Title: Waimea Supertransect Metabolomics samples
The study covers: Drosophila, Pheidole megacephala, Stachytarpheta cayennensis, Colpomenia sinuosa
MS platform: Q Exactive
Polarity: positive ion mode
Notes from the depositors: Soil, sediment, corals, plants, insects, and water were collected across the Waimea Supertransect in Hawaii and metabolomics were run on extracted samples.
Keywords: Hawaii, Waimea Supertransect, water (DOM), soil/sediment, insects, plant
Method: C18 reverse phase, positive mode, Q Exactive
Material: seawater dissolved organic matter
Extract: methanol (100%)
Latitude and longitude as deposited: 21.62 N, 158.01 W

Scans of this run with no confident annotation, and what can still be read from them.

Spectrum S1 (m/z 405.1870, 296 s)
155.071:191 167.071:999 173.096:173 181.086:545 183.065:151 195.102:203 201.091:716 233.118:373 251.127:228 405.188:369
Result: Best ion formula, uncertain: C20H30NaO7+. Another ion of the same compound would help confirm this.

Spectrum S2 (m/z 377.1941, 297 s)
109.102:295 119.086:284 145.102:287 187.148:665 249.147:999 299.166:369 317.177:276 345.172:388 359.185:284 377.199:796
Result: Precursor loses H2O to 359.185. Best ion formula, uncertain: C21H29O6+. This scan alone may not settle the call.

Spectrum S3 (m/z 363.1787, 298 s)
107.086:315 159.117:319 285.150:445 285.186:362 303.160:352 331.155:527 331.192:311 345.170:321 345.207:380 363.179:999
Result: Precursor loses H2O to 345.170, CH4O to 331.155. Best ion formula, uncertain: C20H27O6+. This scan alone may not settle the call.

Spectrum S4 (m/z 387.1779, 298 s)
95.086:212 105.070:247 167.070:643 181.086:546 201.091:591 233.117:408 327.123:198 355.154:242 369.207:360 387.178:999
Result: Fragment formulas: 201.091 C13H13O2+, 167.070 C9H11O3+. Best ion formula, uncertain: C20H28NaO6+.

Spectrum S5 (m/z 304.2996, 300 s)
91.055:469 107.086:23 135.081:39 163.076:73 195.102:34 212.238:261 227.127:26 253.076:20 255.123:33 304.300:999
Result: The ion is C21H38N+. Likely class: Benzene and substituted derivatives. This scan alone may not settle the call.

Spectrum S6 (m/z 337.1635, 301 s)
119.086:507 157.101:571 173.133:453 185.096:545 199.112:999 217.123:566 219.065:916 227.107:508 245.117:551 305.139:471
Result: Precursor loses CH4O to 305.139, C6H12O6 to 157.101. Assigned ions: 219.065 C12H11O4+, 217.123 C14H17O2+, 199.112 C14H15O+, 157.101 C12H13+. C18H25O6+; most likely C18H24O6 as [M+H]+. No structure assigned.

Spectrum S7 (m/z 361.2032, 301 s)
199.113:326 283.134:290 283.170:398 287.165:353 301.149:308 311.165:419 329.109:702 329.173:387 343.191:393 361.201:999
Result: Main product ions: 311.165 C20H23O3+, 283.170 C19H23O2+. The ion is C21H29O5+.

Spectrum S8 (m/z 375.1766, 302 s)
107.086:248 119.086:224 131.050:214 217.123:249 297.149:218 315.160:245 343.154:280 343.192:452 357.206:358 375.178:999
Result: C19H28NaO6+; most likely C19H28O6 as [M+Na]+. No structure assigned. This scan alone may not settle the call.

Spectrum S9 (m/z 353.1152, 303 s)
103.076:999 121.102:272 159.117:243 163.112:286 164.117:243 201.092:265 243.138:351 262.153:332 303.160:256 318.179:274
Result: Best ion formula, uncertain: C17H22O6P+. This scan alone may not settle the call.
Structure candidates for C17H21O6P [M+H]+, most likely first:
COCCOCCOP(=O)(Oc1ccccc1)Oc1ccccc1 (in silico): 12%
not listed: 88%

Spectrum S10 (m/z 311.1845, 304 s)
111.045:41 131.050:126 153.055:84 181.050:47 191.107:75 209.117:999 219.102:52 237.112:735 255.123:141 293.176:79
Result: Precursor loses C4H8 to 255.123. C17H27O5+; most likely C17H26O5 as [M+H]+. No structure assigned.

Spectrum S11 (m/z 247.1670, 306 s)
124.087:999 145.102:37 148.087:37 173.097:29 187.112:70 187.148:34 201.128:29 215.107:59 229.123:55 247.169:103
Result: Best ion formula, uncertain: C12H19N6+. Another ion of the same compound would help confirm this.

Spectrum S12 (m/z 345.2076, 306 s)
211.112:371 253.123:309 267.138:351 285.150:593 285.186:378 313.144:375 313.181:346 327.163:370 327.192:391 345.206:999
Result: Precursor loses C2H4O2 to 285.186. Best ion formula, uncertain: C21H29O4+. This scan alone may not settle the call.

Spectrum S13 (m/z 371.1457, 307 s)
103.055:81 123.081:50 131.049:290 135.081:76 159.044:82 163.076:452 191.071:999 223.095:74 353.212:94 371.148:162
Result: Best ion formula, uncertain: C19H24NaO6+. Another ion of the same compound would help confirm this.

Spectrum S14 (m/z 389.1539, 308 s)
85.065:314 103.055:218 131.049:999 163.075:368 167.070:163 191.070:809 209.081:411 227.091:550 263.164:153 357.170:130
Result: Fragments with one fitting formula: 103.055 C8H7+, 85.065 C5H9O+. Ranked ion formulas (unconfirmed): C16H25N2O9+ (score 0.11, explains 92%).

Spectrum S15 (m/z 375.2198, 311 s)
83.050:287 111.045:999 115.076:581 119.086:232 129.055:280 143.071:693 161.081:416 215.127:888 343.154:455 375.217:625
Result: Fragments with one fitting formula: 119.086 C9H11+, 111.045 C6H7O2+, 83.050 C5H7O+. Ranked ion formulas (unconfirmed): C19H35O5S+ (score 0.24, explains 58%).

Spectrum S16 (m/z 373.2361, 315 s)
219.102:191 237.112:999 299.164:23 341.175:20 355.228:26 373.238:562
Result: Fragments: 237.112 C13H17O4+, 219.102 C13H15O3+. Best ion formula, uncertain: C23H33O4+.

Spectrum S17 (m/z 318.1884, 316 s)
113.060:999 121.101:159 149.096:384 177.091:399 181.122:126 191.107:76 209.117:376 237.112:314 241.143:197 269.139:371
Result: Fragments with one fitting formula: 121.101 C9H13+, 113.060 C6H9O2+.

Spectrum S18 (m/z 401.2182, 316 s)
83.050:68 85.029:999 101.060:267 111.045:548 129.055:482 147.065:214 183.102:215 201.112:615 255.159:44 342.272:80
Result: Fragment formulas: 201.112 C10H17O4+, 111.045 C6H7O2+, 85.029 C4H5O2+. Best ion formula, uncertain: C20H33O8+.

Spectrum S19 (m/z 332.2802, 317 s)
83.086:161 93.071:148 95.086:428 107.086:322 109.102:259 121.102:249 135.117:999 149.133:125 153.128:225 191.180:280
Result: Main product ions: 135.117 C10H15+, 109.102 C8H13+, 107.086 C8H11+, 95.086 C7H11+. C18H38NO4+; most likely C18H34O4 as [M+NH4]+. No structure assigned.
Structure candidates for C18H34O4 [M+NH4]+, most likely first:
CC(C)CC(C)(C#CC(C)(CC(C)C)OCCO)OCCO: 29%
not listed: 71%

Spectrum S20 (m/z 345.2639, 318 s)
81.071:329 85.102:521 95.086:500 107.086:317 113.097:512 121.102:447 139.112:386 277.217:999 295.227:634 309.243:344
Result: Precursor loses 2 H2O to 309.243. Peaks explained: 295.227 C18H31O3+, 277.217 C18H29O2+. A weak lead: FA 18:1;O3 methyl ester, C19H36O5, [M+H]+.

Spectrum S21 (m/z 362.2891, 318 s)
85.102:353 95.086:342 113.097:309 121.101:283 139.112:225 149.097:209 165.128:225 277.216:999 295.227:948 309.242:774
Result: Ranked ion formulas (unconfirmed): C19H40NO5+ (score 0.65, explains 100%). If C19H40NO5+: assigned ions: 309.242 C19H33O3+, 295.227 C18H31O3+, 277.216 C18H29O2+.

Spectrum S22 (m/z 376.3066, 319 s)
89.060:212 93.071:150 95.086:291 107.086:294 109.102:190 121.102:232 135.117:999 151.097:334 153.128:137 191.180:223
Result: Main product ions: 191.180 C14H23+, 151.097 C6H15O4+, 135.117 C10H15+, 121.102 C9H13+, 107.086 C8H11+, 95.086 C7H11+. C20H42NO5+; most likely C20H38O5 as [M+NH4]+. No structure assigned.

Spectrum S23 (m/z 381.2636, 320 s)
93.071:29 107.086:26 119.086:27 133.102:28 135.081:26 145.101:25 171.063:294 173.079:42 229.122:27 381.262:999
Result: Fragments with one fitting formula: 145.101 C11H13+, 133.102 C10H13+, 119.086 C9H11+, 107.086 C8H11+, 93.071 C7H9+.

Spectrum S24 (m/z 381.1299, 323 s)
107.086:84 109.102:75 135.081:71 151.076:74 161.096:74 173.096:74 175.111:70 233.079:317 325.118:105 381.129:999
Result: Ranked ion formulas (unconfirmed): C17H21N2O8+ (score 0.58, explains 95%); C18H25N2O3S2+ (score 0.12, explains 95%). Top candidate: [M+H]+ of C17H20N2O8. If C17H21N2O8+: assigned ions: 233.079 C8H13N2O6+, 109.102 C8H13+, 107.086 C8H11+.

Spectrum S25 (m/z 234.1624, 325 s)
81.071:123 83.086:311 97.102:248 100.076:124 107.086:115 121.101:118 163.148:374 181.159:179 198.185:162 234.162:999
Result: Precursor loses HCl to 198.185. Fragment formulas: 198.185 C12H24NO+, 121.101 C9H13+, 100.076 C5H10NO+, 97.102 C7H13+, 83.086 C6H11+, 81.071 C6H9+. Best ion formula, uncertain: C12H25ClNO+.

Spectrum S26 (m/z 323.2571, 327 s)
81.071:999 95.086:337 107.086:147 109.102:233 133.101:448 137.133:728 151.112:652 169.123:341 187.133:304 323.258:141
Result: Main product ions: 151.112 C10H15O+, 137.133 C10H17+, 133.101 C10H13+, 81.071 C6H9+. C20H35O3+; most likely C20H34O3 as [M+H]+. No structure assigned.

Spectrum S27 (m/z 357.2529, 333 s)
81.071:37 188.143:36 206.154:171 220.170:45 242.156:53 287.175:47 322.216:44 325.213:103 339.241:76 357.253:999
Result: Precursor loses H2O + NH3 to 322.216. Fragments with one fitting formula: 81.071 C6H9+.

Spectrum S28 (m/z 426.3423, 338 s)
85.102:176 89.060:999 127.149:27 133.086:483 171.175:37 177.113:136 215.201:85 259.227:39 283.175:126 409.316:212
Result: Precursor loses NH3 to 409.316. Peaks explained: 409.316 C21H45O7+, 133.086 C6H13O3+, 89.060 C4H9O2+, 85.102 C6H13+. [M+NH4]+ of C21H44O7; best candidate, uncertain: CCCCCCCCCOCCOCCOCCOCCOCCOCCO.
Structure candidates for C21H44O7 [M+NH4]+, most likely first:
CCCCCCCCCOCCOCCOCCOCCOCCOCCO: 66%
not listed: 34%

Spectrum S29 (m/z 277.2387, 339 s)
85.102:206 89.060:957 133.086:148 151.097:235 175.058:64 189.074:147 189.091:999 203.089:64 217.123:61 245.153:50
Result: Main product ions: 151.097 C6H15O4+, 85.102 C6H13+. The ion is C15H33O4+.

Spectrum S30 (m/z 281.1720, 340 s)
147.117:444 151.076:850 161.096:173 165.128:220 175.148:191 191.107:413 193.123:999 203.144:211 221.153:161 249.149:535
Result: No confident match or formula.

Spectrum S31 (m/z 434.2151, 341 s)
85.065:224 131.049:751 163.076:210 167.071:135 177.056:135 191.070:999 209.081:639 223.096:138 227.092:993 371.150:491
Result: Fragments with one fitting formula: 85.065 C5H9O+.

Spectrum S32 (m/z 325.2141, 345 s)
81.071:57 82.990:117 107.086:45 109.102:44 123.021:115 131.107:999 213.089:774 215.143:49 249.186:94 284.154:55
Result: Fragment formulas: 213.089 C7H18O5P+, 131.107 C7H15O2+, 82.990 H4O3P+. Best ion formula, uncertain: C15H34O5P+.

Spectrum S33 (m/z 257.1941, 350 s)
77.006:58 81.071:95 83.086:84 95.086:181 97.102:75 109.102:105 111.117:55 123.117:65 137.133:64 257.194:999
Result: Main product ions: 109.102 C8H13+, 95.086 C7H11+, 81.071 C6H9+. C15H29OS+; most likely C15H28OS as [M+H]+. No structure assigned.

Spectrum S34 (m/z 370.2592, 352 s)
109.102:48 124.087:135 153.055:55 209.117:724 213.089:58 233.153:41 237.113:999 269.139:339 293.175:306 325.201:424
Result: Precursor loses C2H7N to 325.201. Peaks explained: 325.201 C18H29O5+, 269.139 C14H21O5+, 209.117 C12H17O3+. Best ion formula, uncertain: C20H36NO5+.
